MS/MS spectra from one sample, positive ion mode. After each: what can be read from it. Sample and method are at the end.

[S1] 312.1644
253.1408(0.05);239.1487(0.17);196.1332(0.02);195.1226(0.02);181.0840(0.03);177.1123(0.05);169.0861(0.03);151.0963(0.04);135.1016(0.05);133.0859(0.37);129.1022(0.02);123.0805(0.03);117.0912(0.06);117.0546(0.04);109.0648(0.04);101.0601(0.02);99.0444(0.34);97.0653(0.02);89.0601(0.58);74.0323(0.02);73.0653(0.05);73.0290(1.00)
Ion C12H26NO8+, likely [M+NH4]+ of C12H22O8; structure open. Class: Carboxylic acids and derivatives. Estimated probability 0.71. tR 8.0 min.
Peaks: 73.0290 C3H5O2+; 73.0653 C4H9O+; 89.0601 C4H9O2+; 99.0444 C5H7O2+; 117.0912 C6H13O2+; 133.0859 C6H13O3+; 135.1016 C6H15O3+; 177.1123 C8H17O4+; 239.1487 C10H23O6+ (loss of C2H3NO2)
Candidates for C12H22O8 [M+NH4]+, with the chance of each: 0.18 O=COCCOCCOCCOCCOCCOC=O (in silico); 0.82 none of these

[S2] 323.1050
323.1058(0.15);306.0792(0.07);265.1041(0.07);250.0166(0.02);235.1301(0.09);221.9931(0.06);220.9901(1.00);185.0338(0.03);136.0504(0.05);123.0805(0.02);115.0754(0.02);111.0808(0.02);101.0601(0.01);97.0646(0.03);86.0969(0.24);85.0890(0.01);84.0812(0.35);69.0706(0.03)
Best ion formula, uncertain: C15H19N2O4S+. A better scan would help confirm this. Estimated probability 0.70. tR 8.1 min.
Peaks: 84.0812 C5H10N+; 86.0969 C5H12N+; 306.0792 C15H16NO4S+ (loss of NH3); 323.1058 precursor

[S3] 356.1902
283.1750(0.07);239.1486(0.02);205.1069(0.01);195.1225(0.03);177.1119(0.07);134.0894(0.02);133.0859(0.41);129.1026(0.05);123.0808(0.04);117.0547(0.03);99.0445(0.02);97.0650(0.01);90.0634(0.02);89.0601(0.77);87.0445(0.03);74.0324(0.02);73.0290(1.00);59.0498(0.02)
Ion C14H30NO9+, likely [M+NH4]+ of C14H26O9; structure open. Estimated probability 0.74. tR 8.3 min.
Peaks: 73.0290 C3H5O2+; 89.0601 C4H9O2+; 133.0859 C6H13O3+; 177.1119 C8H17O4+; 283.1750 C12H27O7+ (loss of C2H3NO2)
Candidates for C14H26O9 [M+NH4]+, with the chance of each: 0.34 O=C(O)CCOCCOCCOCCOCCOCCC(=O)O; 0.06 O=COCCOCCOCCOCCOCCOCCOC=O (in silico); 0.60 none of these

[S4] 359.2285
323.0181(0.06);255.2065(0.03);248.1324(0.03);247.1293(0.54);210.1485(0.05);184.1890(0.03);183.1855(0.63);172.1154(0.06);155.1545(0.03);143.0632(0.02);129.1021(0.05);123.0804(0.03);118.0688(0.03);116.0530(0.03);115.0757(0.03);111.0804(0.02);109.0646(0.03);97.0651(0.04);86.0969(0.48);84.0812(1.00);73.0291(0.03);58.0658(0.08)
Fragments with one fitting formula: 129.1021 C6H13N2O+, 86.0969 C5H12N+, 84.0812 C5H10N+, 58.0658 C3H8N+. Formula: undetermined. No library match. tR 8.4 min.

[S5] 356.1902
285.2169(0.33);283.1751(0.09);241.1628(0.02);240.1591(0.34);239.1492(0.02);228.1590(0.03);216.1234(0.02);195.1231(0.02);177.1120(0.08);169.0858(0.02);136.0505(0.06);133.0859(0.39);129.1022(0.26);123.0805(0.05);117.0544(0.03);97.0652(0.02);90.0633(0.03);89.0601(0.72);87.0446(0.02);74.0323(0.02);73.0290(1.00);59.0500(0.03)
Best ion formula, uncertain: C14H30NO9+. Estimated probability 0.74. tR 8.8 min.
Peaks: 73.0290 C3H5O2+; 89.0601 C4H9O2+; 123.0805 C8H11O+; 133.0859 C6H13O3+; 177.1120 C8H17O4+; 240.1591 C13H22NO3+; 283.1751 C12H27O7+ (loss of C2H3NO2)

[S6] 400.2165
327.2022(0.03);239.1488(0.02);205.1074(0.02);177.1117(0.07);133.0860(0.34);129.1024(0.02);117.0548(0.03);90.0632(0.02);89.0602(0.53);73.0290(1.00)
Best ion formula, uncertain: C16H34NO10+. Estimated probability 0.65. tR 8.8 min.
Peaks: 73.0290 C3H5O2+; 89.0602 C4H9O2+; 133.0860 C6H13O3+; 177.1117 C8H17O4+
Candidates for C16H30O10 [M+NH4]+, with the chance of each: 0.38 O=C(O)CCOCCOCCOCCOCCOCCOCCC(=O)O; 0.03 O=COCCOCCOCCOCCOCCOCCOCCOC=O (in silico); 0.59 none of these

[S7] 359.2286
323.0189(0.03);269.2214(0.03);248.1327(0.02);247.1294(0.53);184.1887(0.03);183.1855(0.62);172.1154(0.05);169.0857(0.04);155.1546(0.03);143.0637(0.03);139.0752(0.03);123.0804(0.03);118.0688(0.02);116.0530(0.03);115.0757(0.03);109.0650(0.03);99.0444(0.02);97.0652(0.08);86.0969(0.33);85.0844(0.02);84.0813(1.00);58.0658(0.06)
Fragments with one fitting formula: 97.0652 C6H9O+, 86.0969 C5H12N+, 84.0813 C5H10N+. Formula: undetermined. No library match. tR 8.8 min.

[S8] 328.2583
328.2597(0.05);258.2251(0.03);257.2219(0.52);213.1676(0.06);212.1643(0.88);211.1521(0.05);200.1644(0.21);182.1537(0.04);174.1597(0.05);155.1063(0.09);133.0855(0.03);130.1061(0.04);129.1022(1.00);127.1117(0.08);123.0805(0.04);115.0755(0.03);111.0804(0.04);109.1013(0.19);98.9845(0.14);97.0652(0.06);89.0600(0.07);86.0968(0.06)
Fragments with one fitting formula: 129.1022 C6H13N2O+, 127.1117 C8H15O+, 109.1013 C8H13+, 97.0652 C6H9O+, 89.0600 C4H9O2+, 86.0968 C5H12N+. Formula: undetermined. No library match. tR 9.0 min.

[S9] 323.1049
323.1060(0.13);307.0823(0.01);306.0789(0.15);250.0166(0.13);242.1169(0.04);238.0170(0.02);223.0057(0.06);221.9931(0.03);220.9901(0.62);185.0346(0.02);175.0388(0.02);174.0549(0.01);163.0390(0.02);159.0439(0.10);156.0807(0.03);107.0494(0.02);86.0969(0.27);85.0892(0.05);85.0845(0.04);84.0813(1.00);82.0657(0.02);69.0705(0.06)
Ion C15H19N2O4S+, likely [M+H]+ of C15H18N2O4S; structure open. Estimated probability 0.71. tR 9.3 min.
Peaks: 69.0705 C5H9+; 84.0813 C5H10N+; 86.0969 C5H12N+; 159.0439 C10H7O2+; 223.0057 C10H7O4S+; 250.0166 C11H8NO4S+ (loss of C4H11N); 323.1060 precursor

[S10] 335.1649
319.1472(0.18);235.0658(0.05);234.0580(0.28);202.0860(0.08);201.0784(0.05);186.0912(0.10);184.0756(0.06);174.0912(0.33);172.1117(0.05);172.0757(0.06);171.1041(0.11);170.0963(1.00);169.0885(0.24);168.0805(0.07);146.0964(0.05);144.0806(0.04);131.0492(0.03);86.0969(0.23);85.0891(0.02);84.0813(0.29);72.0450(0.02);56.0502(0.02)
Fragments with one fitting formula: 172.0757 C11H10NO+, 170.0963 C12H12N+, 86.0969 C5H12N+, 84.0813 C5H10N+. Formula: undetermined. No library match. tR 9.4 min.

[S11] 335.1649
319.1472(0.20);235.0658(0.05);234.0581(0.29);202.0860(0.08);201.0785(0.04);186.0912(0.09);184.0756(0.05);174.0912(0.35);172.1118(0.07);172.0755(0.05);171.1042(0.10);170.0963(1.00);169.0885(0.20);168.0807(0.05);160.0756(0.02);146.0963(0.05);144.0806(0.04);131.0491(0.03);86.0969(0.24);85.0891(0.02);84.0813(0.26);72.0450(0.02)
Fragments with one fitting formula: 170.0963 C12H12N+, 86.0969 C5H12N+, 84.0813 C5H10N+. Formula: undetermined. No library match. tR 9.8 min.

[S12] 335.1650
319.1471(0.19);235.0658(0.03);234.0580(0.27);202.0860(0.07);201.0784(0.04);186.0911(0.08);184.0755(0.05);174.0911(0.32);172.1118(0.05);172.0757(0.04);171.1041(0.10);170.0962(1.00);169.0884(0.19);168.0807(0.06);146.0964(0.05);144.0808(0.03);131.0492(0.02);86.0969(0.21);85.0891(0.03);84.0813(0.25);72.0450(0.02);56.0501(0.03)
Fragments with one fitting formula: 146.0964 C10H12N+, 86.0969 C5H12N+, 84.0813 C5H10N+. Formula: undetermined. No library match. tR 10.2 min.

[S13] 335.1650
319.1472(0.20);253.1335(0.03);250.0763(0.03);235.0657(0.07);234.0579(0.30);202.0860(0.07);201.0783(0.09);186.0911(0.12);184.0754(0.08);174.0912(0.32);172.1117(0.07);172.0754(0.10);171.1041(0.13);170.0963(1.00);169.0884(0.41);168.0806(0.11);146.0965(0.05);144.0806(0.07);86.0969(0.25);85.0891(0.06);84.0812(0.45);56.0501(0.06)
Fragments with one fitting formula: 86.0969 C5H12N+, 84.0812 C5H10N+. Formula: undetermined. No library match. tR 10.8 min.

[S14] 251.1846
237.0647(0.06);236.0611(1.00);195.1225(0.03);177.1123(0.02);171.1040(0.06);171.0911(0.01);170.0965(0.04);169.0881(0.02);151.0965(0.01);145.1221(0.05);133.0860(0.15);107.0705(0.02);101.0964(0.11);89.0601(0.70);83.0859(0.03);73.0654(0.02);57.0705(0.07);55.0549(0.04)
Tentatively Tetraethyleneglycol monobutyl ether, CCCCOCCOCCOCCOCCO (C12H26O5, [M+H]+). tR 10.8 min.

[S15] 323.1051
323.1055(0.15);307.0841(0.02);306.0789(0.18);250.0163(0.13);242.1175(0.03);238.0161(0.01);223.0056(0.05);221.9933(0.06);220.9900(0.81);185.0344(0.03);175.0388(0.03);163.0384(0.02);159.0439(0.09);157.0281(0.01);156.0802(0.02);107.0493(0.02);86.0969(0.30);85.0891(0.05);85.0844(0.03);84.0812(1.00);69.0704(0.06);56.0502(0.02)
Ion C15H19N2O4S+, likely [M+H]+ of C15H18N2O4S; structure open. Estimated probability 0.71. tR 11.1 min.
Peaks: 69.0704 C5H9+; 84.0812 C5H10N+; 86.0969 C5H12N+; 159.0439 C10H7O2+; 223.0056 C10H7O4S+; 323.1055 precursor

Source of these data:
Source given for the study: environmental samples
Study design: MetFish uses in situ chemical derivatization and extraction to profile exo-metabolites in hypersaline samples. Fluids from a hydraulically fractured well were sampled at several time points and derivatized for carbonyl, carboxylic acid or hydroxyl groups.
Sample metadata: method: carboxylic derivatization
Title: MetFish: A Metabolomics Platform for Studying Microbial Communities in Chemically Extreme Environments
